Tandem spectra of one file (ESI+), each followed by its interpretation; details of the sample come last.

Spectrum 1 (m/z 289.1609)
151.0724;79
165.0880;100
195.0985;94 [C7H11N6O+ (loss of C3H10O3)]
196.1022;4
207.1013;3
227.1247;5 [C8H15N6O2+ (loss of C2H6O2)]
235.0960;10
253.1067;5
257.1351;5 [C9H17N6O3+ (loss of CH4O)]
Ion formula C10H21N6O4+; adduct and structure open. Likely class: Organooxygen compounds. Confidence 0.95. Observed at 185 s.

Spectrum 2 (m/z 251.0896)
123.0436;6 [C7H7O2+]
131.0853;7 [C10H11+]
148.0389;8
149.0958;8 [C10H13O+]
159.0801;11 [C11H11O+ (loss of C2H4O4)]
161.0592;8 [C10H9O2+ (loss of C3H6O3)]
165.0906;5 [C10H13O2+ (loss of C3H2O3)]
177.0906;38 [C11H13O2+ (loss of C2H2O3)]
183.1013;10
187.0749;5 [C12H11O2+ (loss of CH2O2 + H2O)]
191.0690;6 [C11H11O3+ (loss of C2H4O2)]
205.0855;69 [C12H13O3+ (loss of CH2O2)]
206.0889;4
207.0648;12 [C11H11O4+ (loss of C2H4O)]
210.0603;4
223.0960;8 [C12H15O4+ (loss of CO)]
233.0802;10 [C13H13O4+ (loss of H2O)]
251.0896;100 [C13H15O5+ precursor]
Tentative composition C13H15O5+. This scan alone may not settle the call. Confidence 0.71. Observed at 182 s.

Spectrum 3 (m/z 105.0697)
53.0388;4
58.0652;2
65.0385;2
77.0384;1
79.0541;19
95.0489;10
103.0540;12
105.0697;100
Ion formula C8H9+; adduct and structure open. Observed at 191 s.

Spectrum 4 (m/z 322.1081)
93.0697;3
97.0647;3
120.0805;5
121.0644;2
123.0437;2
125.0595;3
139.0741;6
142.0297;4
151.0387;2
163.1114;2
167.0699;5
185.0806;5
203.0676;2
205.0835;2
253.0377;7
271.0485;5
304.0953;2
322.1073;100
By mass alone: 125.0595 C7H9O2+, 123.0437 C7H7O2+, 121.0644 C8H9O+, 120.0805 C8H10N+, 97.0647 C6H9O+, 93.0697 C7H9+. Commonly read as 120.0805 (phenylalanine immonium), though other structures fit. Observed at 169 s.

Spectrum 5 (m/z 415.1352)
58.0653;21
81.0697;4 [C6H9+]
137.0595;10 [C8H9O2+]
171.1488;5
197.0805;30 [C10H13O4+]
198.0842;5
202.1070;5
216.1227;10
219.0623;100 [C10H12NaO4+]
220.0658;7
237.0592;8 [C8H13O8+]
253.0379;21
255.0709;13
256.1800;4
257.0309;10
271.0489;18
275.0415;8
312.1700;12
Tentative composition C20H24NaO8+. This ion alone may not settle the call. Confidence 0.52. Observed at 168 s.

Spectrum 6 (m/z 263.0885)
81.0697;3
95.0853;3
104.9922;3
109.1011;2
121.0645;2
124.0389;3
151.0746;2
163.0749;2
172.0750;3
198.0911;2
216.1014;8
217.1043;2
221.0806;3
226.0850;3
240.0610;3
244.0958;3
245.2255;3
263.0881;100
Ion formula C12H16NaO5+; adduct and structure open. This scan alone may not settle the call. Observed at 189 s.

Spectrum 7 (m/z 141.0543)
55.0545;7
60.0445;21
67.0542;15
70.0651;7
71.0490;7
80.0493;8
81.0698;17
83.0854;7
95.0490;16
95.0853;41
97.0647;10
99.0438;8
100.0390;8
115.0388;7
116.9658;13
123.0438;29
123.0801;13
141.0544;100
Losses from the precursor: H2O to 123.0438, CO2 to 97.0647, CH2O2 to 95.0490, C2H2O3 to 67.0542. By mass alone: 123.0438 C7H7O2+, 115.0388 C5H7O3+, 100.0390 C4H6NO2+, 99.0438 C5H7O2+, 97.0647 C6H9O+, 95.0490 C6H7O+, 81.0698 C6H9+, 80.0493 C5H6N+, 71.0490 C4H7O+, 67.0542 C5H7+, 60.0445 C2H6NO+, 55.0545 C4H7+. Observed at 185 s.

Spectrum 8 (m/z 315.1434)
57.0337;3
73.0283;8 [C3H5O2+]
123.0438;43 [C7H7O2+]
165.0907;19 [C10H13O2+]
183.1013;100 [C10H15O3+]
184.1046;5
283.1071;10
Tentative composition C15H23O7+. Confidence 0.54. Observed at 182 s.
Candidates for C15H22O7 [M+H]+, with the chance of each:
  CC(CCc1ccc(O)cc1O)OC1OCC(O)C(O)C1O 0.11
  CC1=CC(=O)OC2CC(OC3OCC(O)C(O)C3O)CCC12 0.03
  something else 0.86

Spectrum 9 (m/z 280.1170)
67.0542;12 [C5H7+]
81.0697;19 [C6H9+]
86.0962;45 [C5H12N+]
95.0853;18 [C7H11+]
105.0697;12 [C8H9+]
109.1010;10 [C8H13+]
120.0805;100 [C8H10N+]
121.0839;13
133.0646;13 [C9H9O+]
151.0750;9 [C9H11O2+]
159.0800;8 [C11H11O+]
161.0593;23 [C10H9O2+]
176.0704;10 [C10H10NO2+]
177.0542;20 [C10H9O3+]
179.0699;21 [C10H11O3+]
208.0963;13 [C11H14NO3+ (loss of C3H4O2)]
239.0782;14 [C11H13NO5+•]
258.0913;9
Likely formula C14H17NO5 ([M+H]+, ion C14H18NO5+). Confidence 0.79. Observed at 181 s.

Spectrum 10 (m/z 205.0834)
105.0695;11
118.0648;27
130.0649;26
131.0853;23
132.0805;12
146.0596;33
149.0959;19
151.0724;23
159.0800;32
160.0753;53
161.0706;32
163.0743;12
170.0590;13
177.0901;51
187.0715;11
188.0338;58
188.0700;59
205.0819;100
Tentative composition C10H14NaO3+. This scan alone may not settle the call. Observed at 182 s.

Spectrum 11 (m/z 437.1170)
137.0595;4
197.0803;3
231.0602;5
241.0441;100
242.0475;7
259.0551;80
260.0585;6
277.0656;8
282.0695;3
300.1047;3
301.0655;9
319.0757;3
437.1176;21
Unassigned. Observed at 167 s.

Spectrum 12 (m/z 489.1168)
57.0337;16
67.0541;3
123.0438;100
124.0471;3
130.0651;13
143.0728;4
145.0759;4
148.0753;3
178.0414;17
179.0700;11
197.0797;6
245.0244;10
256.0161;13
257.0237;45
Candidate ion formulas, none certain: C19H25N2O11S+, score 0.36. By mass alone: 130.0651 C9H8N+, 123.0438 C7H7O2+, 57.0337 C3H5O+. Observed at 183 s.

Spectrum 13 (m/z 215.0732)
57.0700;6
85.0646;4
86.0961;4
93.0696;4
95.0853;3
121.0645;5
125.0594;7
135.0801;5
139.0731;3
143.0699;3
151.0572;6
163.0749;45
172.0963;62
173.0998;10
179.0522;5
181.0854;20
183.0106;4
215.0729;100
Losses from the precursor: H2S to 181.0854, CH2O2 + H2O to 151.0572. By mass alone: 143.0699 C7H11O3+, 135.0801 C9H11O+, 125.0594 C7H9O2+, 121.0645 C8H9O+, 95.0853 C7H11+, 93.0696 C7H9+, 85.0646 C5H9O+, 57.0700 C4H9+. Observed at 189 s.

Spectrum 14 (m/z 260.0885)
177.0907;3
219.0623;100 [C10H12NaO4+ (loss of C2H3N)]
220.0657;6
231.0647;4
260.0901;3 [C12H15NNaO4+ precursor]
Tentative composition C12H15NNaO4+. This scan alone may not settle the call. Confidence 0.84. Observed at 168 s.
Candidates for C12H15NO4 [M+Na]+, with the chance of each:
  Ethopabate, CCOc1cc(NC(C)=O)ccc1C(=O)OC 0.18
  something else 0.82

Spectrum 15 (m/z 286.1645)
70.0650;26 [C4H8N+]
98.0598;15 [C5H8NO+]
110.0598;15 [C6H8NO+]
113.0594;28 [C6H9O2+]
120.0805;63 [C8H10N+]
125.0594;14 [C7H9O2+]
139.0747;7 [C8H11O2+]
163.0743;12
181.0855;6 [C10H13O3+]
183.0647;5 [C9H11O4+]
189.0904;7 [C12H13O2+ (loss of C2H11NO3)]
207.1010;5 [C12H15O3+ (loss of C2H9NO2)]
217.0855;5
217.1330;5
235.0962;6
245.1279;100
246.1312;9
267.1128;5
Tentative composition C14H24NO5+. This scan alone may not settle the call. Confidence 0.75. Observed at 189 s.

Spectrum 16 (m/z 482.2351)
81.0696;3
84.0806;100 [C5H10N+]
110.0962;6 [C7H12N+]
123.1165;31 [C9H15+]
145.0490;4
165.0897;4
166.1587;51 [C11H20N+]
167.1622;4
298.2004;50 [C16H28NO4+]
299.2034;5
328.2108;67 [C17H30NO5+]
329.2145;7
Likely formula C22H37NO9 ([M+Na]+, ion C22H37NNaO9+). This ion alone may not settle the call. Confidence 0.80. Observed at 180 s.

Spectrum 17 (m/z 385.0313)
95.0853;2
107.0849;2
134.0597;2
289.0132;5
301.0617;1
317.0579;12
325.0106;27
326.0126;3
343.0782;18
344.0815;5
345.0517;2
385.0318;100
Tentative composition C14H16Cl2N2NaO5+. This ion alone may not settle the call. Observed at 187 s.

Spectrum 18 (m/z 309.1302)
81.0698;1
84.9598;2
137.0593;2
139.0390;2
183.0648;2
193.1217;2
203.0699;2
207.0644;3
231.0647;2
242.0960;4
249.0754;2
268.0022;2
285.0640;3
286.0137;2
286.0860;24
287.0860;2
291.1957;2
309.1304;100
Tentative composition C14H22NaO6+. This scan alone may not settle the call. Observed at 188 s.

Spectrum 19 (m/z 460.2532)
81.0697;4
84.0806;8 [C5H10N+]
85.0646;7 [C5H9O+]
99.0438;14 [C5H7O2+]
102.0911;6 [C5H12NO+]
115.0386;4
123.1165;6 [C9H15+]
144.0652;6 [C6H10NO3+]
145.0491;5 [C6H9O4+]
159.0648;100 [C7H11O4+]
160.0682;5
246.1333;4
264.0534;7
282.0641;19
320.1332;22 [C13H22NO8+]
360.1642;74 [C16H26NO8+]
361.1680;8
460.2527;44 [C22H38NO9+ precursor]
Likely formula C22H37NO9 ([M+H]+, ion C22H38NO9+). Confidence 0.78. Observed at 189 s.
Candidates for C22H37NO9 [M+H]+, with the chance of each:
  COC(=O)CCC(=O)OCCOC(=O)CCC(=O)OCCN1C(C)(C)CC(O)CC1(C)C (in silico) 0.18
  something else 0.82

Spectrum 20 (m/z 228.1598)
67.0541;16 [C5H7+]
95.0853;18 [C7H11+]
97.0647;19 [C6H9O+]
109.1010;27 [C8H13+]
123.0802;17 [C8H11O+]
125.0596;17 [C7H9O2+]
129.0544;16 [C6H9O3+ (loss of C6H13N)]
147.0800;22 [C10H11O+ (loss of C2H11NO2)]
151.0745;24 [C9H11O2+ (loss of C3H11NO)]
165.0900;34 [C10H13O2+ (loss of C2H9NO)]
167.0700;56
168.0736;100
169.0968;15
183.1012;95 [C10H15O3+ (loss of C2H7N)]
193.0857;32
210.1120;28
210.1481;16 [C12H20NO2+ (loss of H2O)]
211.0959;64
Tentative composition C12H22NO3+. Confidence 0.89. Observed at 178 s.

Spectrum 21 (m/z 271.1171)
137.0594;4 [C8H9O2+]
147.0437;15 [C9H7O2+]
149.0594;4 [C9H9O2+]
151.0750;16 [C9H11O2+]
161.0957;6 [C11H13O+]
163.0386;4
165.0548;11 [C9H9O3+]
165.0879;100
175.0385;12 [C10H7O3+ (loss of C3H12O3)]
177.0542;7 [C10H9O3+ (loss of C3H10O3)]
179.1062;13 [C11H15O2+ (loss of C2H4O4)]
189.0906;6 [C12H13O2+ (loss of CH6O4)]
193.0491;9 [C10H9O4+ (loss of C3H10O2)]
195.0985;29
207.1011;18 [C12H15O3+ (loss of CH2O2 + H2O)]
235.0959;53 [C13H15O4+ (loss of 2 H2O)]
236.0993;4
253.1066;6 [C13H17O5+ (loss of H2O)]
Likely formula C13H18O6 ([M+H]+, ion C13H19O6+). Confidence 0.98. Observed at 186 s.

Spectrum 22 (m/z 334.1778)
80.0260;4
81.0697;5 [C6H9+]
115.0388;4
120.0572;100 [C5H11ClN+]
123.1165;18 [C9H15+]
125.0594;3
146.0727;3
270.0411;7
288.0522;8
293.0577;8
302.1263;3
334.1768;16 [C16H29ClNO4+ precursor]
Likely formula C16H28ClNO4 ([M+H]+, ion C16H29ClNO4+). Confidence 0.74. Observed at 179 s.
Candidates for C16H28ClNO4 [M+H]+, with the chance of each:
  CC1(C)CC(OC(=O)CCCC(=O)O)CC(C)(C)N1CCCl (in silico) 0.14
  something else 0.86

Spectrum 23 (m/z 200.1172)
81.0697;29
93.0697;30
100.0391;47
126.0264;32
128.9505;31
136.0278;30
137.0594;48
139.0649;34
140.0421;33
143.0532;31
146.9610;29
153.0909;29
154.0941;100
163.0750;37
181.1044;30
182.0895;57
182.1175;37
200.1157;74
By mass alone: 153.0909 C9H13O2+, 93.0697 C7H9+, 81.0697 C6H9+. Observed at 179 s.

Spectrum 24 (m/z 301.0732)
57.0337;6 [C3H5O+]
93.0697;7 [C7H9+]
107.0853;3 [C8H11+]
117.0696;4 [C9H9+]
121.0646;6 [C8H9O+]
125.0595;27 [C7H9O2+]
135.0802;9 [C9H11O+]
139.0751;13 [C8H11O2+]
143.0938;3
163.0750;51 [C10H11O2+]
164.0782;3
165.0906;8 [C10H13O2+]
181.0855;19 [C10H13O3+]
195.0470;3 [C10H11O2S+]
255.0681;4 [C12H15O4S+ (loss of CH2O2)]
259.0572;6
283.1069;3
301.0732;100 [C13H17O6S+ precursor]
Tentative composition C13H17O6S+. Confidence 0.78. Observed at 170 s.

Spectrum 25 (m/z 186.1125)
57.0700;100 [C4H9+]
67.0542;14 [C5H7+]
79.0540;14 [C6H7+]
81.0697;37 [C6H9+]
85.0282;48 [C4H5O2+]
93.0697;30 [C7H9+ (loss of C2H7NO3)]
95.0853;16 [C7H11+ (loss of C2H5NO3)]
102.0547;88 [C4H8NO2+ (loss of C5H8O)]
102.0911;95 [C5H12NO+ (loss of C4H4O2)]
109.0394;14
121.1008;48
123.0802;21 [C8H11O+ (loss of CH5NO2)]
125.0489;25
125.0594;33 [C7H9O2+ (loss of C2H7NO)]
149.0958;15
153.0542;39
167.1071;26
186.1089;36
Likely formula C9H15NO3 ([M+H]+, ion C9H16NO3+). Confidence 0.80. Observed at 190 s.
Candidates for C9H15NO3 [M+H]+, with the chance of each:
  CC(=O)CC(=O)NC(=O)CC(C)C (in silico) 0.07
  2-methyl-N-(3-oxobutanoyl)butanamide, CCC(C)C(=O)NC(=O)CC(C)=O 0.06
  N-(3-oxobutanoyl)pentanamide, CCCCC(=O)NC(=O)CC(C)=O 0.04
  something else 0.83

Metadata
Organism: Alternaria
Acquired on: Q Exactive
This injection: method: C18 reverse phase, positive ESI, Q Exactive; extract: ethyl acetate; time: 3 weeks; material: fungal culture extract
Project: Chemical and Genetic Fungal Diversity
